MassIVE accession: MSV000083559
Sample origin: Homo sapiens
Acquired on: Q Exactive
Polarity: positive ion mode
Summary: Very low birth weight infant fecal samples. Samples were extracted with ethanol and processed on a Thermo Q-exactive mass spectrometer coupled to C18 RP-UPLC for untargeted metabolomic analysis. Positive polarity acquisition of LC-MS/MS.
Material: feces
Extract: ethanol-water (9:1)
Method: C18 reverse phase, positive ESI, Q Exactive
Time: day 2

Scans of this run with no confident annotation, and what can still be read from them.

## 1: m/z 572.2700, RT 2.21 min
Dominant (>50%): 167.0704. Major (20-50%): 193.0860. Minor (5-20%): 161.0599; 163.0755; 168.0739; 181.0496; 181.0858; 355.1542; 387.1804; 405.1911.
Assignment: Tentatively Ssioriside, COc1cc(CC(CO)C(COC2OCC(O)C(O)C2O)Cc2cc(OC)c(O)c(OC)c2)cc(OC)c1O or a related isomer (C27H38O12, [M+NH4]+). Confidence 0.68.
Ranked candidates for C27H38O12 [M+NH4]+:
Ssioriside, COc1cc(CC(CO)C(COC2OCC(O)C(O)C2O)Cc2cc(OC)c(O)c(OC)c2)cc(OC)c1O 68%
something else 32%
Annotated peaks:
m/z 161.0599 C10H9O2+
m/z 163.0755 C10H11O2+
m/z 167.0704 C9H11O3+
m/z 181.0496 C9H9O4+
m/z 181.0858 C10H13O3+
m/z 193.0860 C11H13O3+
m/z 405.1911 C22H29O7+

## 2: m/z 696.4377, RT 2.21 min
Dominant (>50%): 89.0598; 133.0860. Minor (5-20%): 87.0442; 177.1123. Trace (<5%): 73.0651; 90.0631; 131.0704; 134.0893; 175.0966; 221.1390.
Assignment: Likely HO-PEG15-OH, OCCOCCOCCOCCOCCOCCOCCOCCOCCOCCOCCOCCOCCOCCOCCO (C30H62O16, [M+NH4]+). Likely class: Organooxygen compounds. Confidence 0.89.
Ranked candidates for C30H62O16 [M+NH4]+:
HO-PEG15-OH, OCCOCCOCCOCCOCCOCCOCCOCCOCCOCCOCCOCCOCCOCCOCCO 89%
something else 11%
Annotated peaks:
m/z 87.0442 C4H7O2+
m/z 89.0598 C4H9O2+ from *CCOCCO
m/z 131.0704 C6H11O3+
m/z 133.0860 C6H13O3+ from *CCOCCOCCO
m/z 177.1123 C8H17O4+ from *CCOCCOCCOCCO

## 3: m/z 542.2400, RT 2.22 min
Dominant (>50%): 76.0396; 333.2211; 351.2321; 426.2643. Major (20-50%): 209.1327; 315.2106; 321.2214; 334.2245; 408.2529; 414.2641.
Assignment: Low-mass fragments fit 76.0396 C2H6NO2+. Candidate ion formulas, none certain: C26H40NO9S+ (score 0.30, explains 96%).

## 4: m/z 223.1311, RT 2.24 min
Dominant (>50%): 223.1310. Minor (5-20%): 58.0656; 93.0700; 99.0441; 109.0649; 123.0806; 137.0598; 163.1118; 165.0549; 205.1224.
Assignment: Low-mass fragments fit 93.0700 C7H9+, 58.0656 C3H8N+.

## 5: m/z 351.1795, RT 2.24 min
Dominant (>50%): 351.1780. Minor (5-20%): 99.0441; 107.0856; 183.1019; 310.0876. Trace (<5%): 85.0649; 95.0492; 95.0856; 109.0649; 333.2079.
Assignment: Likely formula C17H28O6 ([M+Na]+, ion C17H28NaO6+). This scan alone may not settle the call. Confidence 0.71.
Annotated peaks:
m/z 85.0649 C5H9O+
m/z 95.0492 C6H7O+
m/z 95.0856 C7H11+
m/z 99.0441 C5H7O2+
m/z 107.0856 C8H11+
m/z 109.0649 C7H9O+
m/z 183.1019 C10H15O3+
m/z 351.1780 precursor

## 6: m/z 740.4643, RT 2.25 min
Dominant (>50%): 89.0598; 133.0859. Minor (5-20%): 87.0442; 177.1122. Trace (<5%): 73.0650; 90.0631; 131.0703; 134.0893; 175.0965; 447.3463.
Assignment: Likely HO-PEG16-OH, OCCOCCOCCOCCOCCOCCOCCOCCOCCOCCOCCOCCOCCOCCOCCOCCO (C32H66O17, [M+NH4]+). Likely class: Organooxygen compounds. Confidence 0.84.
Ranked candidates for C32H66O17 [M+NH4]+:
HO-PEG16-OH, OCCOCCOCCOCCOCCOCCOCCOCCOCCOCCOCCOCCOCCOCCOCCOCCO 84%
something else 16%
Annotated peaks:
m/z 87.0442 C4H7O2+
m/z 89.0598 C4H9O2+ from *CCOCCO
m/z 131.0703 C6H11O3+
m/z 133.0859 C6H13O3+ from *CCOCCOCCO
m/z 177.1122 C8H17O4+ from *CCOCCOCCOCCO

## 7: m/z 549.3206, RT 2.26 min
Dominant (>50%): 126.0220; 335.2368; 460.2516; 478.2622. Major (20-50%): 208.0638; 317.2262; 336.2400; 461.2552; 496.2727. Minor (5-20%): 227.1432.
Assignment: Candidate ion formulas, none certain: C26H49N2O8S+ (score 0.21, explains 100%).

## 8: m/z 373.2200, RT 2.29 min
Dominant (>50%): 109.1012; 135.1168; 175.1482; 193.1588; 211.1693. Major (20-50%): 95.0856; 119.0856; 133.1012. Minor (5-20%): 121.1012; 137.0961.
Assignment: Likely formula C19H32O7 ([M+H]+, ion C19H33O7+). Likely class: Fatty Acyls. Confidence 0.98.
Ranked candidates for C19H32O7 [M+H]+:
CC1=CC(=O)CC(C)(C)C1CCC(C)OC1OC(CO)C(O)C(O)C1O 12%
something else 88%
Annotated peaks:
m/z 95.0856 C7H11+
m/z 109.1012 C8H13+
m/z 119.0856 C9H11+
m/z 133.1012 C10H13+
m/z 135.1168 C10H15+
m/z 137.0961 C9H13O+
m/z 175.1482 C13H19+
m/z 193.1588 C13H21O+
m/z 211.1693 C13H23O2+

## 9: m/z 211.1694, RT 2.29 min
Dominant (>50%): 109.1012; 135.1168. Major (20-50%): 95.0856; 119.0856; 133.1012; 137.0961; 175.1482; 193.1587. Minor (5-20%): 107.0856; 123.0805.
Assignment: Likely formula C13H22O2 ([M+H]+, ion C13H23O2+). Confidence 0.83.
Annotated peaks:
m/z 95.0856 C7H11+
m/z 107.0856 C8H11+
m/z 109.1012 C8H13+
m/z 123.0805 C8H11O+ loss of C5H12O
m/z 133.1012 C10H13+ loss of C3H10O2
m/z 135.1168 C10H15+ loss of C3H8O2
m/z 137.0961 C9H13O+ loss of C4H10O
m/z 175.1482 C13H19+ loss of 2 H2O
m/z 193.1587 C13H21O+ loss of H2O

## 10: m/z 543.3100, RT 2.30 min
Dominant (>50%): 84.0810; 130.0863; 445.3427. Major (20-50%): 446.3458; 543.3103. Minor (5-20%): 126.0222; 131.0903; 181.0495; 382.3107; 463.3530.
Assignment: Precursor loses SO3 to 463.3530. Low-mass fragments fit 84.0810 C5H10N+. Candidate ion formulas, none certain: C27H47N2O7S+ (score 0.35, explains 89%).

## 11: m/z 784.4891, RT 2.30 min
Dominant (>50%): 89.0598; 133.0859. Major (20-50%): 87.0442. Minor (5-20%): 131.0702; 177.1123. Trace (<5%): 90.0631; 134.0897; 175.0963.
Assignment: Likely HO-PEG17-OH, OCCOCCOCCOCCOCCOCCOCCOCCOCCOCCOCCOCCOCCOCCOCCOCCOCCO (C34H70O18, [M+NH4]+). Likely class: Organooxygen compounds. Confidence 0.87.
Ranked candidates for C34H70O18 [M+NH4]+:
HO-PEG17-OH, OCCOCCOCCOCCOCCOCCOCCOCCOCCOCCOCCOCCOCCOCCOCCOCCOCCO 87%
something else 13%
Annotated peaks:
m/z 87.0442 C4H7O2+
m/z 89.0598 C4H9O2+ from *CCOCCO
m/z 131.0702 C6H11O3+
m/z 133.0859 C6H13O3+ from *CCOCCOCCO
m/z 177.1123 C8H17O4+ from *CCOCCOCCOCCO

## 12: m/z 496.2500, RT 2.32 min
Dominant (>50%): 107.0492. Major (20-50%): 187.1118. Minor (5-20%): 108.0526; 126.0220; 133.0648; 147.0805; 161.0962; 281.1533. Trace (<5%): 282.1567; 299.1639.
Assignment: Tentatively OCC1OC(OC(CCc2ccc(O)cc2)CC(O)CCc2ccc(O)cc2)C(O)C(O)C1O or a related isomer (C25H34O9, [M+NH4]+). Confidence 0.52.
Ranked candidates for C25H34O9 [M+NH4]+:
OCC1OC(OC(CCc2ccc(O)cc2)CC(O)CCc2ccc(O)cc2)C(O)C(O)C1O 52%
OCC1OC(OC(CCc2ccc(O)cc2)C(O)CCCc2ccc(O)cc2)C(O)C(O)C1O 6%
something else 42%
Annotated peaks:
m/z 107.0492 C7H7O+
m/z 133.0648 C9H9O+
m/z 147.0805 C10H11O+
m/z 161.0962 C11H13O+
m/z 187.1118 C13H15O+

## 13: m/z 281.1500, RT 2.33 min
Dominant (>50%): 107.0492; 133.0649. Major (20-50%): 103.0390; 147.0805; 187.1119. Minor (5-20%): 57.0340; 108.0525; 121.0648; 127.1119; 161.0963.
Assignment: Low-mass fragments fit 103.0390 C4H7O3+, 57.0340 C3H5O+. Candidate ion formulas, none certain: C14H21N2O4+ (score 0.41, explains 93%).

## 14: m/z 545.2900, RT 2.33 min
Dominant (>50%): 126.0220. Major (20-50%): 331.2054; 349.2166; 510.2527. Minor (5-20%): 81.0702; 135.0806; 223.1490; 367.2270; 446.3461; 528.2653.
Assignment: Likely formula C26H41NO8S ([M+NH4]+, ion C26H45N2O8S+). Confidence 0.88.
Annotated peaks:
m/z 81.0702 C6H9+
m/z 126.0220 C2H8NO3S+
m/z 135.0806 C9H11O+
m/z 510.2527 C26H40NO7S+ loss of H2O + NH3
m/z 528.2653 C26H42NO8S+ loss of NH3

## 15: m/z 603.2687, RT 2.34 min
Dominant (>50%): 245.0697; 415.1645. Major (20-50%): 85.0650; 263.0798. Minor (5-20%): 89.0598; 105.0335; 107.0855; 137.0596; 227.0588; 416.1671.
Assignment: Low-mass fragments fit 107.0855 C8H11+, 89.0598 C4H9O2+.

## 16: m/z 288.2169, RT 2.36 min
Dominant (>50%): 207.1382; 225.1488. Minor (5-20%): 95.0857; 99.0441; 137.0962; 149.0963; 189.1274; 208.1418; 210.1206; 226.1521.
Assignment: Likely formula C15H26O4 ([M+NH4]+, ion C15H30NO4+). Confidence 0.81.
Annotated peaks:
m/z 95.0857 C7H11+
m/z 99.0441 C5H7O2+
m/z 137.0962 C9H13O+
m/z 149.0963 C10H13O+
m/z 189.1274 C13H17O+ loss of C2H13NO3
m/z 207.1382 C13H19O2+ loss of C2H11NO2
m/z 225.1488 C13H21O3+ loss of C2H9NO

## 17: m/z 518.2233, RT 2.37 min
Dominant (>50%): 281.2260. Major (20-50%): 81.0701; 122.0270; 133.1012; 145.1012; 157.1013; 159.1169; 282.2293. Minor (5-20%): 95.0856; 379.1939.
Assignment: Ion formula probably C24H40NO7S2+. Confidence 0.50.
Annotated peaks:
m/z 81.0701 C6H9+
m/z 95.0856 C7H11+
m/z 122.0270 C3H8NO2S+
m/z 133.1012 C10H13+
m/z 145.1012 C11H13+
m/z 157.1013 C12H13+
m/z 159.1169 C12H15+
m/z 281.2260 C21H29+
m/z 379.1939 C21H31O4S+

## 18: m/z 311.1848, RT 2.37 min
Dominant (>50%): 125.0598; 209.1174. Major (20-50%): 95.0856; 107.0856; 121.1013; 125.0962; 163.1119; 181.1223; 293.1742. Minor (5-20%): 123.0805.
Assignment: Ion formula probably C17H27O5+. This scan alone may not settle the call. Confidence 0.77.
Annotated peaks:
m/z 95.0856 C7H11+
m/z 107.0856 C8H11+
m/z 123.0805 C8H11O+
m/z 125.0598 C7H9O2+
m/z 125.0962 C8H13O+
m/z 163.1119 C11H15O+
m/z 181.1223 C11H17O2+
m/z 209.1174 C12H17O3+
m/z 293.1742 C17H25O4+ loss of H2O

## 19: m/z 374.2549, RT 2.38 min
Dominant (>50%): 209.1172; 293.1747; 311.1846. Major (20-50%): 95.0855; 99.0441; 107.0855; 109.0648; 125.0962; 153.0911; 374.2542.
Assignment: Likely formula C19H32O6 ([M+NH4]+, ion C19H36NO6+). Confidence 0.85.
Annotated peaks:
m/z 95.0855 C7H11+
m/z 99.0441 C5H7O2+
m/z 107.0855 C8H11+
m/z 109.0648 C7H9O+
m/z 125.0962 C8H13O+
m/z 153.0911 C9H13O2+
m/z 293.1747 C17H25O4+ loss of C2H11NO2
m/z 311.1846 C17H27O5+ loss of C2H9NO
m/z 374.2542 precursor

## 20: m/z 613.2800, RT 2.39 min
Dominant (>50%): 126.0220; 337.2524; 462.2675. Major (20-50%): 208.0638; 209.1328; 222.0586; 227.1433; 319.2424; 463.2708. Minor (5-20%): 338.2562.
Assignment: Tentatively 3-Sulfocholyltaurine, CC(CCC(=O)NCCS(=O)(=O)O)C1CCC2C3C(O)CC4CC(OS(=O)(=O)O)CCC4(C)C3CC(O)C12C or a related isomer (C26H45NO10S2, [M+NH4]+). Likely class: Steroids and steroid derivatives. Confidence 0.52.
Ranked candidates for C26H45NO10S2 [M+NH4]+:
3-Sulfocholyltaurine, CC(CCC(=O)NCCS(=O)(=O)O)C1CCC2C3C(O)CC4CC(OS(=O)(=O)O)CCC4(C)C3CC(O)C12C 19%
CC(CCC(=O)NCCS(=O)(=O)O)C1CCC2C3C(OS(=O)(=O)O)CC4CC(O)CCC4(C)C3CC(O)C12C 10%
something else 71%
Annotated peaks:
m/z 126.0220 C2H8NO3S+
m/z 208.0638 C7H14NO4S+
m/z 222.0586 C11H12NO2S+
m/z 227.1433 C16H19O+
m/z 462.2675 C22H40NO9+

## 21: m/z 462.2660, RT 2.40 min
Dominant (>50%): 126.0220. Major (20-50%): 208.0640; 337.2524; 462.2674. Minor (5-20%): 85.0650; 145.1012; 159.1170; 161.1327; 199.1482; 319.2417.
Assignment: Ion formula probably C26H40NO4S+. Confidence 0.64.
Annotated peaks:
m/z 85.0650 C5H9O+
m/z 126.0220 C2H8NO3S+
m/z 145.1012 C11H13+
m/z 159.1170 C12H15+
m/z 161.1327 C12H17+
m/z 199.1482 C15H19+
m/z 208.0640 C7H14NO4S+
m/z 319.2417 C24H31+
m/z 337.2524 C24H33O+
m/z 462.2674 precursor

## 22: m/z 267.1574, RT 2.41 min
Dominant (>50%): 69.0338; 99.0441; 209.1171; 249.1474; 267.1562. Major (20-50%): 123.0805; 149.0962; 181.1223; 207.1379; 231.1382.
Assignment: Precursor loses H2O to 249.1474. Candidate ion formulas, none certain: C15H23O4+ (score 0.71, explains 87%). If C15H23O4+: fragments: 249.1474 C15H21O3+, 231.1382 C15H19O2+, 209.1171 C12H17O3+, 207.1379 C13H19O2+, 181.1223 C11H17O2+, 149.0962 C10H13O+, 123.0805 C8H11O+, 99.0441 C5H7O2+, 69.0338 C4H5O+.

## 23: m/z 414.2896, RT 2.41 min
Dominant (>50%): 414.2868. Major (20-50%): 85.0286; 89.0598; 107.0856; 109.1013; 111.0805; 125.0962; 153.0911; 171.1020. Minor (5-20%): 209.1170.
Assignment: Low-mass fragments fit 109.1013 C8H13+, 107.0856 C8H11+, 89.0598 C4H9O2+, 85.0286 C4H5O2+.

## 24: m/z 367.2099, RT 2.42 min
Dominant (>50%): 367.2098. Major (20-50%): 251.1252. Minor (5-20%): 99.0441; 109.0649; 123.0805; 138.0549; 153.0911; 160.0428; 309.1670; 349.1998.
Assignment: Reads as magnesium adduct ion (MgC16H36O5Cl+). Confidence 0.67.

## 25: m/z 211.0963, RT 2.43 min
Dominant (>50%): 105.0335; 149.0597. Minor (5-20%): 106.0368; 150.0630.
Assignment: Tentatively 2-(2-Hydroxyethoxy)ethyl benzoate, O=C(OCCOCCO)c1ccccc1 or a related isomer (C11H14O4, [M+H]+). Likely class: Benzene and substituted derivatives. Confidence 0.52.
Ranked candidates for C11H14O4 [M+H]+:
2-(2-Hydroxyethoxy)ethyl benzoate, O=C(OCCOCCO)c1ccccc1 44%
something else 56%
Annotated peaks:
m/z 105.0335 C7H5O+
m/z 149.0597 C9H9O2+ loss of C2H6O2

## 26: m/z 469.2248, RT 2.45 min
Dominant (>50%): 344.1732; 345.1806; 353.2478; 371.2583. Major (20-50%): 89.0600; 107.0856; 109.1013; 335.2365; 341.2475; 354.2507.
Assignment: Ion formula probably C24H37O7S+. Likely class: Steroids and steroid derivatives. Confidence 0.53.
Annotated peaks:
m/z 107.0856 C8H11+
m/z 109.1013 C8H13+
m/z 341.2475 C23H33O2+
m/z 371.2583 C24H35O3+ loss of H2O4S

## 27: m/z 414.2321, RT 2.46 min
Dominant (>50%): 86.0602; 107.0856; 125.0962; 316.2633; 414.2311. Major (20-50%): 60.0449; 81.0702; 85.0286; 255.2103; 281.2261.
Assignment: Low-mass fragments fit 107.0856 C8H11+, 86.0602 C4H8NO+, 85.0286 C4H5O2+, 81.0702 C6H9+, 60.0449 C2H6NO+. Candidate ion formulas, none certain: C21H36NO5S+ (score 0.33, explains 95%).

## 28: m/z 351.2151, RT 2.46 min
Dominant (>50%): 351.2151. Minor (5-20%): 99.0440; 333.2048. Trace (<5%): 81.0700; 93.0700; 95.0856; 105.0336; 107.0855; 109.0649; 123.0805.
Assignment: Likely formula C18H32O5 ([M+Na]+, ion C18H32NaO5+). This scan alone may not settle the call. Confidence 0.91.
Annotated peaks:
m/z 81.0700 C6H9+
m/z 93.0700 C7H9+
m/z 95.0856 C7H11+
m/z 99.0440 C5H7O2+
m/z 105.0336 C7H5O+
m/z 107.0855 C8H11+
m/z 109.0649 C7H9O+
m/z 123.0805 C8H11O+
m/z 333.2048 C18H30NaO4+ loss of H2O
m/z 351.2151 precursor

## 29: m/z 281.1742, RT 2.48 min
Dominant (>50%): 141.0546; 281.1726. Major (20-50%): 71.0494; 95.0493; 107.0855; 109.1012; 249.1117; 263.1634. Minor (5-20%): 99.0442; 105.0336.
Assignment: Precursor loses H2O to 263.1634. Candidate ion formulas, none certain: C16H25O4+ (score 0.85, explains 95%). If right, neutral C16H24O4, [M+H]+. If C16H25O4+: peaks explained: 263.1634 C16H23O3+, 141.0546 C7H9O3+, 109.1012 C8H13+, 107.0855 C8H11+, 105.0336 C7H5O+, 99.0442 C5H7O2+, 95.0493 C6H7O+, 71.0494 C4H7O+. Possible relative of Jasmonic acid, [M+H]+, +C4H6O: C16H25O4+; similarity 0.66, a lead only.

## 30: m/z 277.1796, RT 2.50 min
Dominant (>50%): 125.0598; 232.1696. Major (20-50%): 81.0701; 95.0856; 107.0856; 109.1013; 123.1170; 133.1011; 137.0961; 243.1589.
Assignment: Low-mass fragments fit 133.1011 C10H13+, 123.1170 C9H15+, 109.1013 C8H13+, 107.0856 C8H11+, 95.0856 C7H11+, 81.0701 C6H9+.

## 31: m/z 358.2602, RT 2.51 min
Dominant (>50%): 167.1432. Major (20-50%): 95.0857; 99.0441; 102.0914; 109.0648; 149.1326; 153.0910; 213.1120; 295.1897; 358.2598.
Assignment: Ion formula probably C19H36NO5+. Confidence 0.80.
Annotated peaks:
m/z 95.0857 C7H11+
m/z 99.0441 C5H7O2+
m/z 109.0648 C7H9O+
m/z 149.1326 C11H17+
m/z 153.0910 C9H13O2+
m/z 167.1432 C11H19O+
m/z 213.1120 C11H17O4+
m/z 295.1897 C17H27O4+ loss of C2H9NO
m/z 358.2598 precursor

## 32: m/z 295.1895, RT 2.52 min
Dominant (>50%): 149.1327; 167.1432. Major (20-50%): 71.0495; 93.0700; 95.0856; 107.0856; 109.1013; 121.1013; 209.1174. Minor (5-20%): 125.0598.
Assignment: Likely formula C17H26O4 ([M+H]+, ion C17H27O4+). Confidence 0.75.
Annotated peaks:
m/z 71.0495 C4H7O+
m/z 93.0700 C7H9+
m/z 95.0856 C7H11+
m/z 107.0856 C8H11+
m/z 109.1013 C8H13+
m/z 125.0598 C7H9O2+
m/z 149.1327 C11H17+
m/z 167.1432 C11H19O+
m/z 209.1174 C12H17O3+ loss of C5H10O

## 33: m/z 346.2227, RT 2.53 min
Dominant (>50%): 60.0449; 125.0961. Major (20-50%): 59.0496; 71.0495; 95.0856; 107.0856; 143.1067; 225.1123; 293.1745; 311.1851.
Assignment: Ion formula probably C17H32NO6+. Confidence 0.81.
Annotated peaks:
m/z 59.0496 C3H7O+
m/z 71.0495 C4H7O+
m/z 95.0856 C7H11+
m/z 107.0856 C8H11+
m/z 125.0961 C8H13O+
m/z 143.1067 C8H15O2+
m/z 293.1745 C17H25O4+ loss of 2 H2O + NH3
m/z 311.1851 C17H27O5+ loss of H2O + NH3

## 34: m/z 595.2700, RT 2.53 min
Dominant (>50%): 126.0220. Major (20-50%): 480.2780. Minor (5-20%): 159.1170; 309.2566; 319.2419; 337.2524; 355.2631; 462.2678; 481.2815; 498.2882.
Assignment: Ion formula probably C26H47N2O9S2+. This ion alone may not settle the call. Confidence 0.75.
Annotated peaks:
m/z 126.0220 C2H8NO3S+
m/z 159.1170 C12H15+
m/z 309.2566 C23H33+
m/z 355.2631 C24H35O2+
m/z 498.2882 C26H44NO6S+ loss of H3NO3S
